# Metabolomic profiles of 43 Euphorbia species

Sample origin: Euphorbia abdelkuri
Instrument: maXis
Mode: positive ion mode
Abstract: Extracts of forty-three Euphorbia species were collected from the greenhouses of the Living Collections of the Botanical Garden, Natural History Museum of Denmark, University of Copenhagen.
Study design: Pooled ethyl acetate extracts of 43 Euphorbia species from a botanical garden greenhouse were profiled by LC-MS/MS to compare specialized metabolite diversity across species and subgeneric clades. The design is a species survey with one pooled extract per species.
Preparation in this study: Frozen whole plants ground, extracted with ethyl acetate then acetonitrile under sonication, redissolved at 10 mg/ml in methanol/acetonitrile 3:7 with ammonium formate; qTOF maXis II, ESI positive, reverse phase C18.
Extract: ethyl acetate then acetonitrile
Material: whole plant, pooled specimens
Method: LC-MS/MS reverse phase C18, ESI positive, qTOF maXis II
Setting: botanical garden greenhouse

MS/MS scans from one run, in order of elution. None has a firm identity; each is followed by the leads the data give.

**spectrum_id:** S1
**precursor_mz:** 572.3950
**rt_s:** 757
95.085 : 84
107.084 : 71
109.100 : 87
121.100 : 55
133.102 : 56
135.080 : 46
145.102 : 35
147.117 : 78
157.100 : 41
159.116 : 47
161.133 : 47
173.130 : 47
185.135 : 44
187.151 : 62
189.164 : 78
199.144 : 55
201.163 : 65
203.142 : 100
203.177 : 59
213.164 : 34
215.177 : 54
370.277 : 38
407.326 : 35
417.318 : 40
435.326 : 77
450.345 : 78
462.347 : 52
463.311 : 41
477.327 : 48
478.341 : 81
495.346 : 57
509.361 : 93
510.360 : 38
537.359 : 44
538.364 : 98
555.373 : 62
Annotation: Ion formula probably C31H58NO6S+. Estimated probability 0.64.
Peaks: 538.364 = C31H54O5S+•; 537.359 = C31H53O5S+; 509.361 = C30H53O4S+; 495.346 = C29H51O4S+; 435.326 = C27H47O2S+; 417.318 = C23H45O6+; 215.177 = C16H23+; 203.142 = C14H19O+; 201.163 = C15H21+; 187.151 = C11H23S+; 185.135 = C11H21S+; 159.116 = C12H15+; 157.100 = C12H13+; 135.080 = C9H11O+; 109.100 = C8H13+; 107.084 = C8H11+; 95.085 = C7H11+

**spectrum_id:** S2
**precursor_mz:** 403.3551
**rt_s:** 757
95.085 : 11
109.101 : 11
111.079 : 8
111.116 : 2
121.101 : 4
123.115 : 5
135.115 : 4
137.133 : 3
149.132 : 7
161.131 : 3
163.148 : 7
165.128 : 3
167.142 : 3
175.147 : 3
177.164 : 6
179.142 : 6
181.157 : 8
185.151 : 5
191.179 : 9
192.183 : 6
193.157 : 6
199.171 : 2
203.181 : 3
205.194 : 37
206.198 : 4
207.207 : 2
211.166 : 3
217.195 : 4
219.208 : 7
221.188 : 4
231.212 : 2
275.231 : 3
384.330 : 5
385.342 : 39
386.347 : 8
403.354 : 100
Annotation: Candidate ion formulas, none certain: C27H47O2+ (score 0.95, explains 49%). If C27H47O2+: fragment formulas: 385.342 C27H45O+, 221.188 C15H25O+, 205.194 C15H25+, 193.157 C13H21O+, 181.157 C12H21O+, 179.142 C12H19O+, 175.147 C13H19+, 167.142 C11H19O+, 163.148 C12H19+, 161.131 C12H17+, 135.115 C10H15+, 111.116 C8H15+, 109.101 C8H13+, 95.085 C7H11+. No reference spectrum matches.

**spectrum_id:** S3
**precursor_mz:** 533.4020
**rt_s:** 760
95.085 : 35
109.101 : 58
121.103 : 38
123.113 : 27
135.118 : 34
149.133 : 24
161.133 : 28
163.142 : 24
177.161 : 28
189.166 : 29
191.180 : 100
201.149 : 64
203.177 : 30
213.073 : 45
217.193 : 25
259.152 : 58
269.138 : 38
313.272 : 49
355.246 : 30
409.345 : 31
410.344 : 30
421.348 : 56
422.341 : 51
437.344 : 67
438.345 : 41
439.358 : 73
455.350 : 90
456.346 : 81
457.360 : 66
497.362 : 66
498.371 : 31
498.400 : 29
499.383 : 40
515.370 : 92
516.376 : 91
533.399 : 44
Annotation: Losses from the precursor: NH3 to 516.376. Fragments with one fitting formula: 109.101 C8H13+, 95.085 C7H11+. No confident formula. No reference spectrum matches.

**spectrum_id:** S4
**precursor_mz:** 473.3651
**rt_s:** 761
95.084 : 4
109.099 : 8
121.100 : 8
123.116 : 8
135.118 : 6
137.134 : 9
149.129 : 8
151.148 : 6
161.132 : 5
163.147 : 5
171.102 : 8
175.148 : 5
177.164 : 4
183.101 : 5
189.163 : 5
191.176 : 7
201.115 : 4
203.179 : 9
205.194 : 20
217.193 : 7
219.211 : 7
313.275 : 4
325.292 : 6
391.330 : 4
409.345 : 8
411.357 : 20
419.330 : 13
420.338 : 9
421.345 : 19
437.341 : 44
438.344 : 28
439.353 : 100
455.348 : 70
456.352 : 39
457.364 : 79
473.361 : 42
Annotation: Fragments with one fitting formula: 163.147 C12H19+, 123.116 C9H15+. No confident formula. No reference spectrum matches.

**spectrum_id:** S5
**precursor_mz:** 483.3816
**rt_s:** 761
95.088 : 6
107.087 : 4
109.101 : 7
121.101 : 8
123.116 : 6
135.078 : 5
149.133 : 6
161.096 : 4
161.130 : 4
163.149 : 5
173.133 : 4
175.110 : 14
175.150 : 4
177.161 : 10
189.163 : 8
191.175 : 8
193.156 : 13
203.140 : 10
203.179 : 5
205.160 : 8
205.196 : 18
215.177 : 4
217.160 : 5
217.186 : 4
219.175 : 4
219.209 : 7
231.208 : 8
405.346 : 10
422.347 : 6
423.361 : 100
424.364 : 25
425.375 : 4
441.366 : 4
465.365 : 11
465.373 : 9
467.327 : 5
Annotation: Likely formula C32H50O3 ([M+H]+, ion C32H51O3+). Class: Prenol lipids. A better scan would help confirm this. Estimated probability 0.71.
Peaks: 423.361 = C30H47O+; 219.209 = C16H27+; 203.179 = C15H23+; 189.163 = C14H21+; 175.110 = C12H15O+; 161.096 = C11H13O+; 123.116 = C9H15+; 109.101 = C8H13+

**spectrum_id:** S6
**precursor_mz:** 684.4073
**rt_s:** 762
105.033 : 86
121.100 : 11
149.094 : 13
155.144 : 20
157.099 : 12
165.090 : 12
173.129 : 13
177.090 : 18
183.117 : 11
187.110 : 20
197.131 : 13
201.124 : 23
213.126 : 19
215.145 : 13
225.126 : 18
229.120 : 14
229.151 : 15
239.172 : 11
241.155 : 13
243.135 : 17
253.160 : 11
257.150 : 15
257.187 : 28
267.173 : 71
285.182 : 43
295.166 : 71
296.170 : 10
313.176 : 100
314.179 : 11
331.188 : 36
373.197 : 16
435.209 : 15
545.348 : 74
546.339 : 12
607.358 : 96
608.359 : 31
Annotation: Ion formula probably C39H58NO9+. Estimated probability 0.57.
Peaks: 607.358 = C37H51O7+; 546.339 = C31H48NO7+; 545.348 = C35H47NO4+•; 373.197 = C22H29O5+; 331.188 = C20H27O4+; 313.176 = C20H25O3+; 295.166 = C20H23O2+; 285.182 = C19H25O2+; 267.173 = C19H23O+; 257.187 = C18H25O+; 229.120 = C15H17O2+; 225.126 = C16H17O+; 213.126 = C15H17O+; 197.131 = C15H17+; 187.110 = C13H15O+; 183.117 = C14H15+; 177.090 = C11H13O2+; 165.090 = C10H13O2+; 149.094 = C10H13O+; 105.033 = C7H5O+

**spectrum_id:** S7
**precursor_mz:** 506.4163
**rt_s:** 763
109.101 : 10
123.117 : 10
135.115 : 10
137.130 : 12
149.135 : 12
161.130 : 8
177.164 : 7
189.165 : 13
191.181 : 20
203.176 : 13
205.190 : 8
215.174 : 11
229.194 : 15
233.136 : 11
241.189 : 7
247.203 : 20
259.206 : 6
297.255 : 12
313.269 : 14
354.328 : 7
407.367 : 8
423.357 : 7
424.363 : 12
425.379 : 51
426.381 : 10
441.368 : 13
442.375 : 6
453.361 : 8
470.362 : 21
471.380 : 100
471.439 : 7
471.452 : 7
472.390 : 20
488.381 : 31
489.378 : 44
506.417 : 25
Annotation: Losses from the precursor: H2O + NH3 to 471.380. Fragments with one fitting formula: 109.101 C8H13+. No confident formula. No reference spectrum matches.

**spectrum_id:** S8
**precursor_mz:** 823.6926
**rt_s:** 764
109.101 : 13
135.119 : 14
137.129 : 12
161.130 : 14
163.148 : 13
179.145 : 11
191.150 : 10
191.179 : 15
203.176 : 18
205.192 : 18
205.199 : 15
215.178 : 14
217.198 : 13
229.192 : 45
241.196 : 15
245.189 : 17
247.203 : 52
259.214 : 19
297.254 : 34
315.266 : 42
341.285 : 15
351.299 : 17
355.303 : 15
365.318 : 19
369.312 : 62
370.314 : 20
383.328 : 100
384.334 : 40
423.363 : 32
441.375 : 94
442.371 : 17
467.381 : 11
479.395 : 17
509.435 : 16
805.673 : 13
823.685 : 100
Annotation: Fragments with one fitting formula: 163.148 C12H19+, 109.101 C8H13+. No confident formula. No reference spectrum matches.

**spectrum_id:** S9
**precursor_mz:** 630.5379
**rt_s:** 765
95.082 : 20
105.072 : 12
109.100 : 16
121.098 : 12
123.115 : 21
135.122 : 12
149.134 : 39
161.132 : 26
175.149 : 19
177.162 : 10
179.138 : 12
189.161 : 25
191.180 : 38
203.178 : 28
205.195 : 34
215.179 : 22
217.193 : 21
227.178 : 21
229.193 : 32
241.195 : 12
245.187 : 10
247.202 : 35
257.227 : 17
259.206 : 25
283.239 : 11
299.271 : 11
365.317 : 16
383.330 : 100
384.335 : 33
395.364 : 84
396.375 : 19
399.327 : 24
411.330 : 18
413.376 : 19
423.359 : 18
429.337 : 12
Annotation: Fragments with one fitting formula: 161.132 C12H17+, 109.100 C8H13+. No confident formula. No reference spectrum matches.

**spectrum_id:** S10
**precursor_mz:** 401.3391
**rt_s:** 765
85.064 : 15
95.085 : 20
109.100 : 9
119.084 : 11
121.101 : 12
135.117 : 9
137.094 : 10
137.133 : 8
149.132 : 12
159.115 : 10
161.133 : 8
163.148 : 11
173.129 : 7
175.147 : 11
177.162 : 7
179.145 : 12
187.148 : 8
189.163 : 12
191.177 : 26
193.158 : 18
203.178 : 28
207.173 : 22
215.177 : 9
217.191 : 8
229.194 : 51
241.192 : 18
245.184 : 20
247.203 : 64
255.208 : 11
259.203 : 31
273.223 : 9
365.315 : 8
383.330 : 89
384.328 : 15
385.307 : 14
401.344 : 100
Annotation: Fragments with one fitting formula: 163.148 C12H19+, 109.100 C8H13+, 95.085 C7H11+. No confident formula. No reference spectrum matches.

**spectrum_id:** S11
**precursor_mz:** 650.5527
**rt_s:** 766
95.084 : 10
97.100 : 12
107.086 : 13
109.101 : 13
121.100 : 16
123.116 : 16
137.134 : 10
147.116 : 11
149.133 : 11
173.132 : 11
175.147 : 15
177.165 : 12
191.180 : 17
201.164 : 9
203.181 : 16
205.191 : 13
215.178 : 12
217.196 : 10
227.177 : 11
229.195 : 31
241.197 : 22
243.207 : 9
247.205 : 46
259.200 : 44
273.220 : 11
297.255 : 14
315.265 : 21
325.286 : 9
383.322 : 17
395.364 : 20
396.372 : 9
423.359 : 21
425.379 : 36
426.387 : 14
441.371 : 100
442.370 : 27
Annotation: Fragments with one fitting formula: 147.116 C11H15+, 123.116 C9H15+, 109.101 C8H13+, 107.086 C8H11+, 97.100 C7H13+. No confident formula. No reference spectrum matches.

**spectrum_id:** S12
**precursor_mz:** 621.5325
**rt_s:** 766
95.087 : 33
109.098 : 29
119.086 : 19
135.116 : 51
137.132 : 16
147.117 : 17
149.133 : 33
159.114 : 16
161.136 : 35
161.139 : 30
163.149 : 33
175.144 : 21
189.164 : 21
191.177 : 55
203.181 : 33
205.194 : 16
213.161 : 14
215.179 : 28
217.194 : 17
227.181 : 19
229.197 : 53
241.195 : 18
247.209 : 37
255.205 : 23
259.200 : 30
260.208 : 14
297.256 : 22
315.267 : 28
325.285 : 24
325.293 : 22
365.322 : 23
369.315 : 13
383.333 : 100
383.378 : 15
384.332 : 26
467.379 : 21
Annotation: Fragments with one fitting formula: 161.139 C6H17N4O+, 137.132 C10H17+, 135.116 C10H15+. No confident formula. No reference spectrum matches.

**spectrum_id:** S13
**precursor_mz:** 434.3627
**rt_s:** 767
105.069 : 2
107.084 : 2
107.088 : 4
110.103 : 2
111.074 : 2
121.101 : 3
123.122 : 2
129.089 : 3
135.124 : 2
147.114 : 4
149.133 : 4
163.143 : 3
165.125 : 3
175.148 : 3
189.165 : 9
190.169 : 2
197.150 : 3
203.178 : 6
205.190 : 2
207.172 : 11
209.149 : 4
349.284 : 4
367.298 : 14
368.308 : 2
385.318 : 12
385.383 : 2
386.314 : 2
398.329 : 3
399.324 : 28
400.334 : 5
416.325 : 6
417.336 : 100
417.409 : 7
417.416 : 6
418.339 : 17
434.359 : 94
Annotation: Losses from the precursor: NH3 to 417.336, H2O + NH3 to 399.324. No confident formula. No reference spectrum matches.

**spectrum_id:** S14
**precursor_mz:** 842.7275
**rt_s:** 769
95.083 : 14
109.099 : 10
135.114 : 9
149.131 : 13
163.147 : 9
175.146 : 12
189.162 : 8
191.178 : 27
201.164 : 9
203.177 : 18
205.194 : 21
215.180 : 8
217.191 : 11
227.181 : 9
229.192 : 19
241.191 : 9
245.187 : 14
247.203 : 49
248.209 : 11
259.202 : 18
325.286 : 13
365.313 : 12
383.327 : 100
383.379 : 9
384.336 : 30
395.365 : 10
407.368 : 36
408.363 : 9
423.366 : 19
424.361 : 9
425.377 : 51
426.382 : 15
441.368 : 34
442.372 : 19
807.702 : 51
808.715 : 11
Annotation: Fragments with one fitting formula: 163.147 C12H19+. No confident formula. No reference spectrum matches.

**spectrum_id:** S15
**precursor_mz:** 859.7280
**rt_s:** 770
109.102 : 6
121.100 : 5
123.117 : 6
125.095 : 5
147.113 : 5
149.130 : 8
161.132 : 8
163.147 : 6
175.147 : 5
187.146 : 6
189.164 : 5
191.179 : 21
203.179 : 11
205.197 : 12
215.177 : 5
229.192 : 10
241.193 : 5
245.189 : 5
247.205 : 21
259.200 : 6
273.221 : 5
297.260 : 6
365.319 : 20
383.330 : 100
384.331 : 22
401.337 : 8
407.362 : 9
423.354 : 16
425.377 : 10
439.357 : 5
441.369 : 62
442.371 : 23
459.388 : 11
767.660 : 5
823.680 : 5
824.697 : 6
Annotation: Fragments with one fitting formula: 163.147 C12H19+, 161.132 C12H17+, 125.095 C8H13O+. No confident formula. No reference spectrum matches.

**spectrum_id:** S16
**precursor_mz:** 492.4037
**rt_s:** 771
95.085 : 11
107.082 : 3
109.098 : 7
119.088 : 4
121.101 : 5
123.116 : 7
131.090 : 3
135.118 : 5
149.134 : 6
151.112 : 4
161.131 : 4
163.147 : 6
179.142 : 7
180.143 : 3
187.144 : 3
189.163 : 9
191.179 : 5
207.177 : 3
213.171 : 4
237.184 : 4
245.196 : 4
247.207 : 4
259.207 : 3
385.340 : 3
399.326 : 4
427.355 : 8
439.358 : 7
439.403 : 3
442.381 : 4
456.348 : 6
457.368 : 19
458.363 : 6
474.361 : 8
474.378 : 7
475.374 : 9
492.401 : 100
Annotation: Ion formula probably C30H54NO4+. A better scan would help confirm this.
